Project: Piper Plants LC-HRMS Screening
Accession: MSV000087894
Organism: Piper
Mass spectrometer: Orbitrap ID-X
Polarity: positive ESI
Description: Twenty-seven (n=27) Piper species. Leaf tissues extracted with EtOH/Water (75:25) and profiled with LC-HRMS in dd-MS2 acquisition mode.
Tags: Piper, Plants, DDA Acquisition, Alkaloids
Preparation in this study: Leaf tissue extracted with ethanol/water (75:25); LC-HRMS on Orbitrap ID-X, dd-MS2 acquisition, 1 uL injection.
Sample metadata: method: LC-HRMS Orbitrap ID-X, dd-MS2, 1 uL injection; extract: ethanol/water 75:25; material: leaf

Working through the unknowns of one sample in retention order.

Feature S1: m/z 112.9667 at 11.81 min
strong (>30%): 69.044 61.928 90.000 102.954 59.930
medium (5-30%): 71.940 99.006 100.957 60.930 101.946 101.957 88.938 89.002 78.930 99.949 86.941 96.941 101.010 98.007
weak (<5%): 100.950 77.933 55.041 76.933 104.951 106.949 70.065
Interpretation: Reads as inorganic or metal-containing ion. Confidence 0.80.

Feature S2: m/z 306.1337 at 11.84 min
strong (>30%): 235.060 [C12H11O5+ (C4H9N lost)] 220.037 [C11H8O5+•]
medium (5-30%): 98.060 [C5H8NO+] 70.065 [C4H8N+] 192.041 [C10H8O4+•] 86.096 [C5H12N+]
weak (<5%): 205.049 [C11H9O4+] 72.081 [C4H10N+] 85.101 177.055 112.076
Interpretation: [M+H]+ of C16H19NO5; a weak lead is COc1c(C=CC(=O)N2CCCC2)cc2c(c1OC)OCO2 or something close to it. Confidence 0.51.
Chance of each structure for C16H19NO5 [M+H]+: COc1c(C=CC(=O)N2CCCC2)cc2c(c1OC)OCO2: 29%; COc1cc(C=CC(=O)N2CCCC2)c(OC)c2c1OCO2: 29%; other: 42%

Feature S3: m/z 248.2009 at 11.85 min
strong (>30%): 98.060 [C5H8NO+] 55.054 [C4H7+] 107.050 [C7H7O+] 72.081 [C4H10N+]
medium (5-30%): 70.065 [C4H8N+] 93.070 [C7H9+] 79.055 [C6H7+] 137.084 [C8H11NO+•] 67.054 [C5H7+] 124.076 [C7H10NO+] 95.086 [C7H11+] 107.086 [C8H11+] 81.070 [C6H9+] 55.018 [C3H3O+] 91.055 [C7H7+]
weak (<5%): 135.117 [C10H15+] 95.049 [C6H7O+] 96.081 83.086 138.093 110.097 150.093 121.066 177.056 121.102 126.091 56.013 136.077 69.034
Interpretation: Likely formula C16H25NO ([M+H]+, ion C16H26NO+). Confidence 0.96.

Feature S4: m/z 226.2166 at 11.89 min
strong (>30%): 72.080 [C4H10N+] 226.217 [C14H28NO+ (precursor)]
medium (5-30%): 117.979 98.961 99.969 116.972 57.070 [C4H9+] 114.956 115.964
weak (<5%): 142.122 [C8H16NO+ (C6H12 lost)] 71.085 [C5H11+] 70.065 128.107 95.085 55.054 139.988 98.060 81.069 57.935 84.945 75.945 156.138 126.967
Interpretation: Tentatively 1-pyrrolidin-1-yldecan-1-one, CCCCCCCCCC(=O)N1CCCC1 (C14H27NO, [M+H]+). Confidence 0.56.
Chance of each structure for C14H27NO [M+H]+: 1-pyrrolidin-1-yldecan-1-one, CCCCCCCCCC(=O)N1CCCC1: 56%; other: 44%

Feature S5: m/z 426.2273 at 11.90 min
strong (>30%): 165.054 [C9H9O3+] 70.065 [C4H8N+] 93.070 [C7H9+] 179.070 [C10H11O3+] 205.050 [C11H9O4+] 98.060 [C5H8NO+]
medium (5-30%): 161.132 [C12H17+] 313.181 [C23H23N+•] 135.117 [C10H15+] 124.075 [C7H10NO+] 72.080 [C4H10N+] 203.071 [C12H11O3+] 142.086 [C7H12NO2+] 119.085 [C9H11+] 105.069 [C8H9+] 207.065 [C11H11O4+] 189.128 248.192 191.071 [C11H11O3+] 247.189 107.086 [C8H11+] 161.060 [C10H9O2+] 179.035 246.186
weak (<5%): 159.117 [C12H15+] 175.075 [C11H11O2+] 133.100 [C10H13+] 213.091 [C14H13O2+] 190.026 69.069 [C5H9+] 99.063 129.070 [C10H9+] 147.117 [C11H15+] 243.103 193.085 341.180
Interpretation: Likely formula C25H31NO5 ([M+H]+, ion C25H32NO5+). Confidence 0.81.
Chance of each structure for C25H31NO5 [M+H]+: COc1ccc(C(=O)N2CCC3(O)CCCCC3C2c2ccccc2OC)c(OC)c1: 21%; other: 79%

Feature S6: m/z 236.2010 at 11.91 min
strong (>30%): 69.070 [C5H9+] 86.097 [C5H12N+] 112.076 [C6H10NO+] 84.081 [C5H10N+] 81.070 [C6H9+] 81.034 [C5H5O+] 67.054 [C5H7+] 95.050 [C6H7O+]
medium (5-30%): 236.203 [C15H26NO+ (precursor)] 138.092 83.049 [C5H7O+] 208.208 79.054 [C6H7+] 124.113 [C8H14N+] 55.054 [C4H7+] 152.108 122.097 [C8H12N+] 109.102 [C8H13+] 55.018 [C3H3O+] 93.070 [C7H9+] 123.118 [C9H15+] 105.071 57.070 [C4H9+] 109.065 [C7H9O+] 56.050 [C3H6N+] 166.124 134.097 95.086 [C7H11+] 70.065 [C4H8N+] 107.086 [C8H11+] 151.113
weak (<5%): 91.055 [C7H7+] 69.034 [C4H5O+] 133.102 138.129 150.092
Interpretation: A weak lead: FA 10:2 amide of piperidine, C15H25NO, [M+H]+. Confidence 0.56.

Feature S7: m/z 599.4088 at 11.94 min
strong (>30%): 221.154 [C14H21O2+] 165.091 [C10H13O2+] 203.143 [C14H19O+]
medium (5-30%): 147.080 [C10H11O+] 247.169 [C16H23O2+] 287.201 [C19H27O2+] 157.101 [C12H13+] 183.117 [C14H15+] 121.101 [C9H13+] 171.117 [C13H15+] 119.085 [C9H11+] 145.101 [C11H13+] 163.112 [C11H15O+] 151.075 [C9H11O2+] 185.132 [C14H17+] 93.070 [C7H9+] 137.096 [C9H13O+] 159.116 [C12H15+] 133.101 [C10H13+] 123.080 [C8H11O+] 161.132 [C12H17+] 427.283 [C27H39O4+] 211.148 [C16H19+] 327.231 [C22H31O2+] 105.070 [C8H9+] 135.080 [C9H11O+] 107.085 [C8H11+] 95.085 [C7H11+] 81.070 [C6H9+] 181.122 [C11H17O2+] 207.138 [C13H19O2+] 169.101 [C13H13+] 191.106 [C12H15O2+] 313.215 [C21H29O2+] 135.117 [C10H15+]
weak (<5%): 197.132 [C15H17+]
Interpretation: Best ion formula, uncertain: C40H55O4+. Confidence 0.81.

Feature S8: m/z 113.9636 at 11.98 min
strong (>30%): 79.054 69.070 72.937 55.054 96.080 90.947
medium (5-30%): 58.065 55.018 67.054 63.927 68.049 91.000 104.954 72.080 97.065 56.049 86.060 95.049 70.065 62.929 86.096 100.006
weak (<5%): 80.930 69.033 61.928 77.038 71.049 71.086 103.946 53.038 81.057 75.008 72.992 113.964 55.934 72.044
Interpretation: Unassigned.

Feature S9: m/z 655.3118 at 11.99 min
strong (>30%): 655.311 [C37H43N4O7+ (precursor)] 595.291 [C35H39N4O5+ (C2H4O2 lost)]
medium (5-30%): 535.268 494.227 [C27H32N3O6+] 493.224 567.263
weak (<5%): 596.294 564.267 [C31H38N3O7+ (C6H5N lost)] 627.283 554.251 464.220 577.276 507.239 [C31H31N4O3+] 435.219 495.240 623.289 549.248 521.258 345.051 640.296 209.142 637.298 214.975 449.198
Interpretation: Likely formula C37H42N4O7 ([M+H]+, ion C37H43N4O7+). Confidence 0.86.

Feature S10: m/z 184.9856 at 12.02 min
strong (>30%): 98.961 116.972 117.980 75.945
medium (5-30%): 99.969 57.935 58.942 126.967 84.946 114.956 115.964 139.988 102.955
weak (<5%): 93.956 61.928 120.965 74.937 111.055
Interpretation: Reads as inorganic or metal-containing ion. Confidence 0.80.

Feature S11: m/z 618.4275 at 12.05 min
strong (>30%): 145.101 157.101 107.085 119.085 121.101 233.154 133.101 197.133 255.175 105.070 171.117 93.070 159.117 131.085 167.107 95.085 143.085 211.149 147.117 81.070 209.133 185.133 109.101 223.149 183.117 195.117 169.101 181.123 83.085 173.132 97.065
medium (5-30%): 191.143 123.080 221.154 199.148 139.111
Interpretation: Formula candidates: C36H61NO5P+ 0.24. Low-mass fragments fit 173.132 C13H17+, 171.117 C13H15+, 169.101 C13H13+, 167.107 C10H15O2+, 159.117 C12H15+, 157.101 C12H13+, 147.117 C11H15+, 145.101 C11H13+, 143.085 C11H11+, 139.111 C9H15O+, 133.101 C10H13+, 131.085 C10H11+, 123.080 C8H11O+, 121.101 C9H13+, 119.085 C9H11+, 109.101 C8H13+, 107.085 C8H11+, 105.070 C8H9+, 97.065 C6H9O+, 95.085 C7H11+, 93.070 C7H9+, 83.085 C6H11+, 81.070 C6H9+.

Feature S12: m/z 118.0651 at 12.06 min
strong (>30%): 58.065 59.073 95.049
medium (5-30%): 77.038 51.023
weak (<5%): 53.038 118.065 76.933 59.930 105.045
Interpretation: Composition C8H8N+; not identified further.

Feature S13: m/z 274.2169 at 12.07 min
strong (>30%): 72.081 [C4H10N+] 98.060 [C5H8NO+]
medium (5-30%): 119.086 [C9H11+] 91.055 [C7H7+] 105.070 [C8H9+] 70.065 [C4H8N+] 161.134 79.055 [C6H7+] 93.070 [C7H9+] 133.102 154.124 67.054 [C5H7+] 81.070 [C6H9+] 95.086 [C7H11+] 140.108
weak (<5%): 107.086 [C8H11+] 117.071 [C9H9+] 159.118 126.092 69.070
Interpretation: Best ion formula, uncertain: C18H28NO+. A better scan would help confirm this. Confidence 0.69.

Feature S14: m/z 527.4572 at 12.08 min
strong (>30%): 121.101 [C9H13+] 205.195 [C15H25+] 206.199 149.132 [C11H17+] 81.070 [C6H9+] 122.104
medium (5-30%): 109.101 [C8H13+] 95.085 [C7H11+] 150.136 135.116 [C10H15+] 89.059 107.085 [C8H11+] 82.073 93.069 [C7H9+] 264.232 [C17H30NO+] 123.117 [C9H15+] 98.060 [C5H8NO+] 136.121
weak (<5%): 265.233 343.727 389.423
Interpretation: Best ion formula, uncertain: C34H59N2O2+. Confidence 0.76.
Chance of each structure for C17H29NO [2M+H]+: CC(=O)NC1(C)CCC(C(C)=CC=CC(C)C)CC1: 6%; CC(=O)NC12CCCC(C)(CCC3C1CC3(C)C)C2: 4%; other: 90%

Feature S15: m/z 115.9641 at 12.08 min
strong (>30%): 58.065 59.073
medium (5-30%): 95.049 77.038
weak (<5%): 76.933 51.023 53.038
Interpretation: Unassigned.

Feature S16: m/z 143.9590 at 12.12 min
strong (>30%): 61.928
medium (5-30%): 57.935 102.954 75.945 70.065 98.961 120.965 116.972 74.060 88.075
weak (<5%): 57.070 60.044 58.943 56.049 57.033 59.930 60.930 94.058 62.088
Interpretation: Reads as inorganic or metal-containing ion. Confidence 0.80.
